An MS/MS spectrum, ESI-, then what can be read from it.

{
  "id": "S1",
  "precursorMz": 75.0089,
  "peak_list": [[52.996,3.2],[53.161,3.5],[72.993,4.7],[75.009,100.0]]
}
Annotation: Composition C2H3O3-; not identified further. A better scan would help confirm this. Elutes at 11.2 min. Energy setting: 53.

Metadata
Organism: Rattus norvegicus
MS platform: Thermo Q Exactive Orbitrap
Material: serum
Health: control (group housed)
Time: 3 weeks treatment
Treatment: vehicle (saline)
Run details: group: Control; chromatography: HILIC; SeQuant ZIC-HILIC (150 x 2.1mm,5um)
Title: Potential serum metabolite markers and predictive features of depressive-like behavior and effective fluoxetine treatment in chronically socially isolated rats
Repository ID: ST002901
